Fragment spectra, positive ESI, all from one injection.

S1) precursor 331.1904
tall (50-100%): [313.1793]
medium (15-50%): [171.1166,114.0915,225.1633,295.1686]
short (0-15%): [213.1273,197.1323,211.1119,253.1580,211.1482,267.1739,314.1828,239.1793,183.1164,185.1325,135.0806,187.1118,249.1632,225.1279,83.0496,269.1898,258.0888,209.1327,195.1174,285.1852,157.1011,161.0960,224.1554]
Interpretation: By mass alone: 135.0806 C9H11O+, 114.0915 C6H12NO+, 83.0496 C5H7O+. RT = 2.8 min

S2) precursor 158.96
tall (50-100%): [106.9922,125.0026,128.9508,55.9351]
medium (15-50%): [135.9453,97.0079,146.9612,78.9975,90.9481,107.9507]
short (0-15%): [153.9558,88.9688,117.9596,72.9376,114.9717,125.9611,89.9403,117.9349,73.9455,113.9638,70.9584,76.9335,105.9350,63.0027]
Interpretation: Likely inorganic or metal-containing ion. RT = 2.8 min

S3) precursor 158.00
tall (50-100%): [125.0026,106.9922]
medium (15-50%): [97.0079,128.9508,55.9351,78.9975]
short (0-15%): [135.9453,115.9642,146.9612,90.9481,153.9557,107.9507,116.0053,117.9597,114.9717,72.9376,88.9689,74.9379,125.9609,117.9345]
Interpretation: Likely inorganic or metal-containing ion. RT = 2.8 min

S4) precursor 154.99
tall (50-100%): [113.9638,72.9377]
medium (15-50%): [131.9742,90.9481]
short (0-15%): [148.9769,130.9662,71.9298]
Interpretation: Likely inorganic or metal-containing ion. RT = 2.7 min

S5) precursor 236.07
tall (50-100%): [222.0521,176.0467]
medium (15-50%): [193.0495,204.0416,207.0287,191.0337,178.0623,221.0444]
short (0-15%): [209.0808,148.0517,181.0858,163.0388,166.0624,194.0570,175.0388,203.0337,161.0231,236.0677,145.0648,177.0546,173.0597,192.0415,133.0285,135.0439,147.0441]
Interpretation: Reads as calcium adduct ion (CaC9H17O3Na+). RT = 3.0 min

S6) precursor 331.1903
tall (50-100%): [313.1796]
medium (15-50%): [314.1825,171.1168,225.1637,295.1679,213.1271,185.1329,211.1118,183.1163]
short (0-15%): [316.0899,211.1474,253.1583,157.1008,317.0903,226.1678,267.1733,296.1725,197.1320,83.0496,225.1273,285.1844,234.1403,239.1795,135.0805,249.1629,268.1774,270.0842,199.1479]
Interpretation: By mass alone: 171.1168 C13H15+, 135.0805 C9H11O+, 83.0496 C5H7O+. RT = 3.0 min

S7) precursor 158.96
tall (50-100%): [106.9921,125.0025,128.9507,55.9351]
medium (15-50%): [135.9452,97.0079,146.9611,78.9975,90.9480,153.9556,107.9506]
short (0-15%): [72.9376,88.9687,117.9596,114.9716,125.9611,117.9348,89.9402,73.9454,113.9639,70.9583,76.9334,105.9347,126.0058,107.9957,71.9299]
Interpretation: Likely inorganic or metal-containing ion. RT = 2.8 min

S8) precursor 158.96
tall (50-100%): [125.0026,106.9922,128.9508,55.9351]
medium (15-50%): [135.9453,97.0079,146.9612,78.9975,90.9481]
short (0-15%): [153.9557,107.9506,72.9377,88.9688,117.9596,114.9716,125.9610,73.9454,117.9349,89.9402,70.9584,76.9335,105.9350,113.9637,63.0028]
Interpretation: Likely inorganic or metal-containing ion. RT = 2.9 min

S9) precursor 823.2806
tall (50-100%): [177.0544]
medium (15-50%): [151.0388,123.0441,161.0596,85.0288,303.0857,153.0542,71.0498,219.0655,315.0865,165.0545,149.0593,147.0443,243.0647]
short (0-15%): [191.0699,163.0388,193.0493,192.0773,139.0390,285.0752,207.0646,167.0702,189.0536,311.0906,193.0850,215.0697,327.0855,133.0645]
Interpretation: By mass alone: 151.0388 C8H7O3+, 139.0390 C7H7O3+, 123.0441 C7H7O2+, 85.0288 C4H5O2+. RT = 2.9 min

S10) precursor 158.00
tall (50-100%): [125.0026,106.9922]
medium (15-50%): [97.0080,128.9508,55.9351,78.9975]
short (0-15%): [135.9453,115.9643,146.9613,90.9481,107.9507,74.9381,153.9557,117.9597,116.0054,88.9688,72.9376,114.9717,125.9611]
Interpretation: Likely inorganic or metal-containing ion. RT = 2.8 min

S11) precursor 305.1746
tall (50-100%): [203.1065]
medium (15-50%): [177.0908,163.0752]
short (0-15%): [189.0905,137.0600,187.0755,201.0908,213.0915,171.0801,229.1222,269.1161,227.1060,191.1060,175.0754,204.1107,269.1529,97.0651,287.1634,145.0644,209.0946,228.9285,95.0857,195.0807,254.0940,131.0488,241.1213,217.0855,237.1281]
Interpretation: By mass alone: 137.0600 C8H9O2+, 97.0651 C6H9O+. RT = 2.9 min

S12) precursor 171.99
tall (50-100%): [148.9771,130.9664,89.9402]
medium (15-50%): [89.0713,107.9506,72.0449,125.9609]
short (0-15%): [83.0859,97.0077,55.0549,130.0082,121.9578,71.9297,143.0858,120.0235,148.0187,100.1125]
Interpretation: Likely inorganic or metal-containing ion. RT = 2.8 min

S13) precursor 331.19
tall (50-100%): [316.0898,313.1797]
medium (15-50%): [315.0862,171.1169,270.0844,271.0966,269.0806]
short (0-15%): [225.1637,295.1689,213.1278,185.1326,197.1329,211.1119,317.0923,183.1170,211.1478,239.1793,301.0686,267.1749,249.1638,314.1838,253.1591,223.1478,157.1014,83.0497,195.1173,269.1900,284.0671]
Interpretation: By mass alone: 171.1169 C13H15+. RT = 2.9 min

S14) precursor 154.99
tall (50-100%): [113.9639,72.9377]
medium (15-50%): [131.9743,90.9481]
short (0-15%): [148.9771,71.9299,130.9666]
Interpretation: Likely inorganic or metal-containing ion. RT = 2.8 min

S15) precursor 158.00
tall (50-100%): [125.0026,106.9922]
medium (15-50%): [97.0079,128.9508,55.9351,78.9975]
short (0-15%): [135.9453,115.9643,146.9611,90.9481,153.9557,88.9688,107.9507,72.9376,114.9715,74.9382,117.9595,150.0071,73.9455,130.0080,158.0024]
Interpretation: Likely inorganic or metal-containing ion. RT = 2.9 min

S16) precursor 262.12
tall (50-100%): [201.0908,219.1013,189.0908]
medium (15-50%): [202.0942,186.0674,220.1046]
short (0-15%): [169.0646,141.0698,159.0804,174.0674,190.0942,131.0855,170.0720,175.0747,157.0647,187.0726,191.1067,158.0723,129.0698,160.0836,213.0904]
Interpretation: Reads as calcium adduct ion (CaC9H22N2O4+). RT = 2.8 min

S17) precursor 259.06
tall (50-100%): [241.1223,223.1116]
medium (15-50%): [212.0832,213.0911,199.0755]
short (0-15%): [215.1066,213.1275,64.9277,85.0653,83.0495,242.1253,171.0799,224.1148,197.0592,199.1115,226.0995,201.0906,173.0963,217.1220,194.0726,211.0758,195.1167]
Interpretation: By mass alone: 85.0653 C5H9O+, 83.0495 C5H7O+. RT = 2.9 min

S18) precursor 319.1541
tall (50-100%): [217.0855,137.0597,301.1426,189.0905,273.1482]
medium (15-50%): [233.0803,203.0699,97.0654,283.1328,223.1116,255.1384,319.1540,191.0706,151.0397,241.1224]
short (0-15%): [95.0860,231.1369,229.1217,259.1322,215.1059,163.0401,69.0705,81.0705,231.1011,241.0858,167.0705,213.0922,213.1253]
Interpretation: By mass alone: 167.0705 C9H11O3+, 97.0654 C6H9O+, 95.0860 C7H11+, 81.0705 C6H9+, 69.0705 C5H9+. RT = 2.9 min

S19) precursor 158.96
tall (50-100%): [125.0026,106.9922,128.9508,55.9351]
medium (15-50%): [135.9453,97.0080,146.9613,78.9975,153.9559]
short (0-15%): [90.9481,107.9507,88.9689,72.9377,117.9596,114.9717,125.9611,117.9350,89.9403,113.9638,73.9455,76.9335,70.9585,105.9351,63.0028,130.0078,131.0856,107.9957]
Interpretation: Likely inorganic or metal-containing ion. RT = 3.0 min

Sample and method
Source: Euphorbiaceae
MS platform: Q-Exactive Plus
Preparation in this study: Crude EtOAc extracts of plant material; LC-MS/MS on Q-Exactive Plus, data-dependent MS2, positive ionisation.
Extract: ethyl acetate
Method: Q-Exactive Plus, ddMS2, positive mode
Material: plant crude extract
Setting: New Caledonia
Data set: New Caledonian Euphorbiaceae part2
Repository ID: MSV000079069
